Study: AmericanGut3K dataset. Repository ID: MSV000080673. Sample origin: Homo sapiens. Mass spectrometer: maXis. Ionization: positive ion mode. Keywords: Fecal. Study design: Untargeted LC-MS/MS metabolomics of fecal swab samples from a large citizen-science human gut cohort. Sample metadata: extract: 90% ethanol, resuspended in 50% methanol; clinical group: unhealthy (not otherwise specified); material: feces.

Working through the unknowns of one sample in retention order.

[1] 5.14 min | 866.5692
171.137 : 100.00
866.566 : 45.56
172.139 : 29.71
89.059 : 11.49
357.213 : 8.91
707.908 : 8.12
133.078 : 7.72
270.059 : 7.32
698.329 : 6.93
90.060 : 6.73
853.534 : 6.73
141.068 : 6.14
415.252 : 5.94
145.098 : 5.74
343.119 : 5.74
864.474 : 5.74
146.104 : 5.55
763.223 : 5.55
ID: Tentatively CCCCCCCC(=O)OCCOCCOCCOCCOCCOCCOCCOCCOCCOCCOCCOCCOCCOCCOCCOCCO (C40H80O18, [M+NH4]+). Class: Fatty Acyls. A better scan would help confirm this.
Candidates for C40H80O18 [M+NH4]+, with the chance of each: CCCCCCCC(=O)OCCOCCOCCOCCOCCOCCOCCOCCOCCOCCOCCOCCOCCOCCOCCOCCO (68%) | something else (32%)
Peak formulas, by exact mass: m/z 89.059 C4H9O2+ | m/z 171.137 C10H19O2+ | m/z 270.059 C11H12NO7+ | m/z 415.252 C18H39O10+ | m/z 866.566 C40H84NO18+ precursor

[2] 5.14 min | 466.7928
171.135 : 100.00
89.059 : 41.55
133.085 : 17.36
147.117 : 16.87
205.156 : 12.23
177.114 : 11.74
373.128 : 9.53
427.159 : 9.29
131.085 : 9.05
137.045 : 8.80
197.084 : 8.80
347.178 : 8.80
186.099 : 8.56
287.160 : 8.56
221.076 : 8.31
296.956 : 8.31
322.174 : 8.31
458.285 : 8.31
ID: By mass alone: 147.117 C11H15+, 131.085 C10H11+, 89.059 C4H9O2+. Possible markers: 89.059 (polyethylene glycol unit).

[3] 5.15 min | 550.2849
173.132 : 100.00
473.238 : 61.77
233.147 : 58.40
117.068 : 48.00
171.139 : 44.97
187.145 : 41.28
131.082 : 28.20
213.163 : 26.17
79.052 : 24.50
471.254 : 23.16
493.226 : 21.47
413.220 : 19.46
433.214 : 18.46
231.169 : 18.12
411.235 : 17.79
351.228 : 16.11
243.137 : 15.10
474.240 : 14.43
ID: Best ion formula, uncertain: C25H44NO12+.

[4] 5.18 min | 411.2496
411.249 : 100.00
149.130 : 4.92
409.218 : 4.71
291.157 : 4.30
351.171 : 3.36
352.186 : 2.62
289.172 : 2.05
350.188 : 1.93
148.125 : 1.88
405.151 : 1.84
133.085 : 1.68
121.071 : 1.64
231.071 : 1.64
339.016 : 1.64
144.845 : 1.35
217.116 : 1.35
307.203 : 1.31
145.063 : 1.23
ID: Best ion formula, uncertain: C24H36NaO4+. A better scan would help confirm this.

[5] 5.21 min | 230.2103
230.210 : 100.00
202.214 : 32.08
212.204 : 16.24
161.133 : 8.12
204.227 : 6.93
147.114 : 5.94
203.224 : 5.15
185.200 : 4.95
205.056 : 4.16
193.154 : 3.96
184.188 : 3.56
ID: Ion formula C13H28NO2+; adduct and structure open. A better scan would help confirm this.

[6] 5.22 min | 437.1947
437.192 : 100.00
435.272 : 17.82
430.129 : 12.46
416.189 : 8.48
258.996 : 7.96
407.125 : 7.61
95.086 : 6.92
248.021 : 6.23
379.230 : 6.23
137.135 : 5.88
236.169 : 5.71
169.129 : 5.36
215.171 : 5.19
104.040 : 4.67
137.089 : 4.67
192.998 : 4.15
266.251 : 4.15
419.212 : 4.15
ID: Best ion formula, uncertain: C24H30NaO6+. A better scan would help confirm this.

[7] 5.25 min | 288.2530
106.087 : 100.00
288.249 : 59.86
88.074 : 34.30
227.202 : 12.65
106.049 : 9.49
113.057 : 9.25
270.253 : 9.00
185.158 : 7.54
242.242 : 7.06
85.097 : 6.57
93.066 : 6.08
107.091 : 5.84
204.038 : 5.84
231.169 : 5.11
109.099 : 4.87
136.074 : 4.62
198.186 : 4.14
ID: By mass alone: 106.087 C4H12NO2+, 106.049 C3H8NO3+.

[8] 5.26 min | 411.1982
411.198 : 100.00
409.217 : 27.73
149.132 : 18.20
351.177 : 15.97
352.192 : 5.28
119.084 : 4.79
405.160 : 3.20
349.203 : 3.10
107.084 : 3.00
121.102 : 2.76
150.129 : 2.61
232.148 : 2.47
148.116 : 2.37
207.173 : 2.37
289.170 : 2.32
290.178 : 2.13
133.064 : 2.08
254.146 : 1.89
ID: Best ion formula, uncertain: C19H32NaO8+.

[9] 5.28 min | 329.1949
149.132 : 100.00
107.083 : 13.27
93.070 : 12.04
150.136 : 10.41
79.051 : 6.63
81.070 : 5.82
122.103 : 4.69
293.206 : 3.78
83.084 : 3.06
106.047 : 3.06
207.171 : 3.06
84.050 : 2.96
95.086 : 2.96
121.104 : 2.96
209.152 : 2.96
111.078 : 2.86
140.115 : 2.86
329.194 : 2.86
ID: Ion C17H29O6+, likely [M+H]+ of C17H28O6; structure open. A better scan would help confirm this.
Peak formulas, by exact mass: m/z 81.070 C6H9+ | m/z 93.070 C7H9+ | m/z 149.132 C11H17+ | m/z 329.194 C17H29O6+ precursor

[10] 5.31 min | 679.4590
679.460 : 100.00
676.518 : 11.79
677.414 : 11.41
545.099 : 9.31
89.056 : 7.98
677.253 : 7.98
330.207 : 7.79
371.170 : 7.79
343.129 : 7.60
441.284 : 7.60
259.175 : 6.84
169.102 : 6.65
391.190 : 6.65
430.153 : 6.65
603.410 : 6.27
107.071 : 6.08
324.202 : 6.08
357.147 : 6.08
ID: Best ion formula, uncertain: C33H68NaO12+. This ion alone may not settle the call.

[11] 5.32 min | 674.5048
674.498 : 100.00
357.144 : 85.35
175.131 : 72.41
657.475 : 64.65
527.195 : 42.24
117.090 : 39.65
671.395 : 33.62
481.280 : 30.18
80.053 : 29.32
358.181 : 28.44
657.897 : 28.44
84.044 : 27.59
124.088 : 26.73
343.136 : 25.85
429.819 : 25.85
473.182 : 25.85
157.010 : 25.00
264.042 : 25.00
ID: Ion formula C33H72NO12+; adduct and structure open. A better scan would help confirm this. Some main peaks are unassigned, so the spectrum may be mixed.

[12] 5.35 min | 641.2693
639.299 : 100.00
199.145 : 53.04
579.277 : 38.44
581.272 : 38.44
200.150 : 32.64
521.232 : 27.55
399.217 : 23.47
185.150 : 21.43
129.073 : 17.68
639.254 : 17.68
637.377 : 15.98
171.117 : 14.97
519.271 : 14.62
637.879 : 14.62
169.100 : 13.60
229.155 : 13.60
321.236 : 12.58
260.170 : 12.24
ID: By mass alone: 171.117 C13H15+, 169.100 C13H13+.

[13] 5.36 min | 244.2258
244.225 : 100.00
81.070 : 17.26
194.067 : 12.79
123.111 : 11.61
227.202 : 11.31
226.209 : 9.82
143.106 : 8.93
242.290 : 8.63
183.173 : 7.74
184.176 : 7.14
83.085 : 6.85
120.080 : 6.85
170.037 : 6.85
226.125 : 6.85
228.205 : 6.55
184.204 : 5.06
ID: Best ion formula, uncertain: C14H30NO2+. A better scan would help confirm this.

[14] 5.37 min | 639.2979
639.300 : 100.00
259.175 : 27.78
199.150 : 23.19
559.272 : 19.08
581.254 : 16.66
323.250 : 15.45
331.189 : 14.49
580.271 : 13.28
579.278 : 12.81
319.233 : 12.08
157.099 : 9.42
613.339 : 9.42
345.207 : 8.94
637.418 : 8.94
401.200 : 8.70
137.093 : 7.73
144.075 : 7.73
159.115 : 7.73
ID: Best ion formula, uncertain: C30H48NaO13+. A better scan would help confirm this.

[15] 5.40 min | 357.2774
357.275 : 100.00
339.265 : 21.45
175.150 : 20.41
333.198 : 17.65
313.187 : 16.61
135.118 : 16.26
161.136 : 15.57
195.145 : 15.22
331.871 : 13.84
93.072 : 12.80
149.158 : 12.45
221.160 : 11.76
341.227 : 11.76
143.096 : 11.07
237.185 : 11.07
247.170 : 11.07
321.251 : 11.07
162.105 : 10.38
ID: Best ion formula, uncertain: C24H37O2+.

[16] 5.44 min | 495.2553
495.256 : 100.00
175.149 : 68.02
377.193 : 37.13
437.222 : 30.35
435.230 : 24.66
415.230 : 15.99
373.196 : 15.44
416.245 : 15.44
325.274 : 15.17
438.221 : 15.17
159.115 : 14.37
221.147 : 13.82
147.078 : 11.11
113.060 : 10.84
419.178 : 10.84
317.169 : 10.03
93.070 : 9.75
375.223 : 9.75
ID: Best ion formula, uncertain: C24H40NaO9+. A better scan would help confirm this.
Peak formulas, by exact mass: m/z 93.070 C7H9+ | m/z 113.060 C6H9O2+ | m/z 147.078 C8H12NaO+ | m/z 175.149 C13H19+ | m/z 325.274 C20H37O3+ | m/z 373.196 C20H30NaO5+ | m/z 495.256 C24H40NaO9+ precursor

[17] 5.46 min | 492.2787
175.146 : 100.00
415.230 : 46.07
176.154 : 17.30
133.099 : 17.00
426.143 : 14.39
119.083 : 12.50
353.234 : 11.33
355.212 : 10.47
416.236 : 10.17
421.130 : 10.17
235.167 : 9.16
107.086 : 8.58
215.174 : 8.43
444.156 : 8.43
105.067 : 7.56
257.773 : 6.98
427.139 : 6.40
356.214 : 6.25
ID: Ion formula C23H42NO10+; adduct and structure open. A better scan would help confirm this. Some main peaks are unassigned, so the spectrum may be mixed.

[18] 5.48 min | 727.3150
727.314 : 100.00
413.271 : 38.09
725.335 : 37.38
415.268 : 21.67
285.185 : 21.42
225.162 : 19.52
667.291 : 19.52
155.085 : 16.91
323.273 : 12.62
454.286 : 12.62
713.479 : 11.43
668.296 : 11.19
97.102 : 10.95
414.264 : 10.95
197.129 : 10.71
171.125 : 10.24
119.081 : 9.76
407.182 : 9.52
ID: Precursor loses C2H4O2 to 667.291. By mass alone: 155.085 C12H11+, 119.081 C4H11N2O2+, 97.102 C7H13+.

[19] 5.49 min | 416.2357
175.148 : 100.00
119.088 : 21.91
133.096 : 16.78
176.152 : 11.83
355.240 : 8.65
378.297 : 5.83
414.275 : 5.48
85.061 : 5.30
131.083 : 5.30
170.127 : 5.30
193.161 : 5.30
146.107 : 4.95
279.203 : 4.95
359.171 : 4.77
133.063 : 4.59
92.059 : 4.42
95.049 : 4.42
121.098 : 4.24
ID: Ion C23H34N3O2S+, likely [M+H]+ of C23H33N3O2S; structure open. A better scan would help confirm this.
Candidates for C23H33N3O2S [M+H]+, with the chance of each: Cc1cc(C(C)(C)C)cc(C)c1CN1CCN(c2ccc(S(N)(=O)=O)cc2)CC1 (12%) | something else (88%)
Peak formulas, by exact mass: m/z 95.049 C6H7O+ | m/z 119.088 C6H15S+ | m/z 121.098 C4H13N2O2+ | m/z 133.096 C5H13N2O2+ | m/z 175.148 C13H19+

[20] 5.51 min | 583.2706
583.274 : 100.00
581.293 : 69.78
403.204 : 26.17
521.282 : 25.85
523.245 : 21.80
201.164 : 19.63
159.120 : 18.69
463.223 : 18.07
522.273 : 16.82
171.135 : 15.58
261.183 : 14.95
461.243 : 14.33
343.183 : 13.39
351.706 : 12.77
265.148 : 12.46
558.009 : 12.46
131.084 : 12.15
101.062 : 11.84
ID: Best ion formula, uncertain: C27H44NaO12+. A better scan would help confirm this. Some main peaks are unassigned, so the spectrum may be mixed.

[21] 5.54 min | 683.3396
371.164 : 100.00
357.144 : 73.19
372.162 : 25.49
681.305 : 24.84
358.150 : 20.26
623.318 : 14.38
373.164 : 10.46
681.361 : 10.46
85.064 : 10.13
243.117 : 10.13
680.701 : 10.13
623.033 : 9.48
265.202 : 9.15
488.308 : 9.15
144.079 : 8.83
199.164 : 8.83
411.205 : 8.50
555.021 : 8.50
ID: Best ion formula, uncertain: C36H52NaO11+.
Peak formulas, by exact mass: m/z 85.064 C5H9O+ | m/z 243.117 C19H15+ | m/z 265.202 C13H29O5+ | m/z 357.144 C22H22NaO3+ | m/z 371.164 C25H23O3+ | m/z 623.318 C34H48NaO9+ (C2H4O2 lost)

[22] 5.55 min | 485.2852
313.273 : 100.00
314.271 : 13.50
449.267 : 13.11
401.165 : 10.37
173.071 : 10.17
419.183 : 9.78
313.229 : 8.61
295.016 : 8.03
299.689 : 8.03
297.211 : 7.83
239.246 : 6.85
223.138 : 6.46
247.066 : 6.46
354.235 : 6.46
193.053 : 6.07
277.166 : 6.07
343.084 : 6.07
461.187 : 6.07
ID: Likely the lipid LPG 16:0 (C22H45O9P, [M+H]+).
Peak formulas, by exact mass: m/z 277.166 C13H25O6+ | m/z 313.273 C19H37O3+ | m/z 449.267 C22H42O7P+ (2 H2O lost)

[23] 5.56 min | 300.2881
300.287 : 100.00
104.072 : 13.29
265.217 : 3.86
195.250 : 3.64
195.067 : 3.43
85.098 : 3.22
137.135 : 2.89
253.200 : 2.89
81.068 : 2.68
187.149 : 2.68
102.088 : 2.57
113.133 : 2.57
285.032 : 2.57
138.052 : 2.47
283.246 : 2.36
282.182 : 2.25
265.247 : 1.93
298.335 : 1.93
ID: Ion formula C18H38NO2+; adduct and structure open. A better scan would help confirm this.

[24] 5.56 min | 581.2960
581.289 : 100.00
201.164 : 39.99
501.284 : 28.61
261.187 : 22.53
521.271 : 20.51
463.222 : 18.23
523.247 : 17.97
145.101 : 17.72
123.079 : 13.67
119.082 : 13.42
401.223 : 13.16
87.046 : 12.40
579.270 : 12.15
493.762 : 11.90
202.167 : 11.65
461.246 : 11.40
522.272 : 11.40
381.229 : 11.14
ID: By mass alone: 145.101 C11H13+.

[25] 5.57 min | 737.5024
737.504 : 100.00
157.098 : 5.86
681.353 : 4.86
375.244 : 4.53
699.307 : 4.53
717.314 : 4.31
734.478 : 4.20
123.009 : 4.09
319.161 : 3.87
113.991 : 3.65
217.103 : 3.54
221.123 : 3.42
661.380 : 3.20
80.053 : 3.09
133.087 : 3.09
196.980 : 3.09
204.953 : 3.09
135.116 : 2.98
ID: Ion formula C36H74NaO13+; adduct and structure open. This ion alone may not settle the call.
